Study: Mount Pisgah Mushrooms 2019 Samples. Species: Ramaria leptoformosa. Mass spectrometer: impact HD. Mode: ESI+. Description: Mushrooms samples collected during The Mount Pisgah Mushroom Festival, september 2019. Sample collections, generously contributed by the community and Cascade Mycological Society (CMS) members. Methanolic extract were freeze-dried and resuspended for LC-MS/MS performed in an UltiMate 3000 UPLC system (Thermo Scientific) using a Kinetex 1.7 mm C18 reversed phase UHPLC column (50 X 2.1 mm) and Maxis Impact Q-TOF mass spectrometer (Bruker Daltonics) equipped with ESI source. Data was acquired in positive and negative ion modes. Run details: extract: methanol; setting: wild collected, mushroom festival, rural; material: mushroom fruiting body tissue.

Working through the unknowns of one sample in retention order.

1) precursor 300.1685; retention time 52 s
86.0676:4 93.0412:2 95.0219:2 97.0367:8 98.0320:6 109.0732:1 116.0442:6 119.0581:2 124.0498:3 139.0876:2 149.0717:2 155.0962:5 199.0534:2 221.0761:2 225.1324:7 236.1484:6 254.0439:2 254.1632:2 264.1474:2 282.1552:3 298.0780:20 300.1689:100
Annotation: Neutral losses: 2 H2O to 264.1474, CH2O2 to 254.1632. Low-mass fragments fit 124.0498 C5H6N3O+. No confident formula. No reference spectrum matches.

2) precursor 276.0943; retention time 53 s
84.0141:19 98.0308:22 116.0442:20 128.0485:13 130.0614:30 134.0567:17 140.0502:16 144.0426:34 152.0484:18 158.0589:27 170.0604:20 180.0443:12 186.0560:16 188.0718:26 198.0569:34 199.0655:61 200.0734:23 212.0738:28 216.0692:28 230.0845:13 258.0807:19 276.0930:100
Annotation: No confident formula. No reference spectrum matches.

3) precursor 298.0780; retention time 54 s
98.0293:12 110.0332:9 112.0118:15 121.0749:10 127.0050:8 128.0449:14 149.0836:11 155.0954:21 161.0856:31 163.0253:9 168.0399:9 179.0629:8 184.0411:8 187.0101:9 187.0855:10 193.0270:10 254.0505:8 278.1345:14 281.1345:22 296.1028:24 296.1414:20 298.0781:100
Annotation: Low-mass fragments fit 168.0399 C6H6N3O3+. No confident formula. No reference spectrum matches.

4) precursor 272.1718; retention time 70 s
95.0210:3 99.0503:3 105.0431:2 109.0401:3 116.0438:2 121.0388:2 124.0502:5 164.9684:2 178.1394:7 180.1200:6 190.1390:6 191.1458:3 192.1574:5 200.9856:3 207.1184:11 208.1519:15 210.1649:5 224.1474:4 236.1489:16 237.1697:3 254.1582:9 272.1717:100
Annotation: Neutral losses: 2 H2O to 236.1489. Low-mass fragments fit 124.0502 C5H6N3O+, 109.0401 C5H5N2O+. No confident formula. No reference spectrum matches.

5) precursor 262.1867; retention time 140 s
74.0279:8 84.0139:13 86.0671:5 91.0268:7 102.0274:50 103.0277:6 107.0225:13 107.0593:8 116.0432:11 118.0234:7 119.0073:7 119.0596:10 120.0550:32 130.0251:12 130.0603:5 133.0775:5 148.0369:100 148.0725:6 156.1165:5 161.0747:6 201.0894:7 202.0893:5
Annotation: No confident formula. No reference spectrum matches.

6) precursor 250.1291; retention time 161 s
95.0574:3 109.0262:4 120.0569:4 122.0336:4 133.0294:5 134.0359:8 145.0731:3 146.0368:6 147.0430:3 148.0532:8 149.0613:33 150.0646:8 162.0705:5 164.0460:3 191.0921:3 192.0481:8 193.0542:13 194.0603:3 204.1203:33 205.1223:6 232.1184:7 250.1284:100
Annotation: Neutral losses: H2O to 232.1184. No confident formula. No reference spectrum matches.

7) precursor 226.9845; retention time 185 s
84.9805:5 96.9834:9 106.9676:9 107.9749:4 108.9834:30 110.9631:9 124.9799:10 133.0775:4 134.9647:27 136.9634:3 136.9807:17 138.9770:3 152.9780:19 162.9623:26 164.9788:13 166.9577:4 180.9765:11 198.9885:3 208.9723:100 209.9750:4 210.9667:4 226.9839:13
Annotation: Reads as inorganic or metal-containing ion.

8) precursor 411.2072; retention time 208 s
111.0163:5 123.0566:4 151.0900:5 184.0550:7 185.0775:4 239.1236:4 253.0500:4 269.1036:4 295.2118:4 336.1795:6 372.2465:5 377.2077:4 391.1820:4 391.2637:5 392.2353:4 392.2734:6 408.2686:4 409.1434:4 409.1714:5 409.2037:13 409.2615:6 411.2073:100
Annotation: No confident formula. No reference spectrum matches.
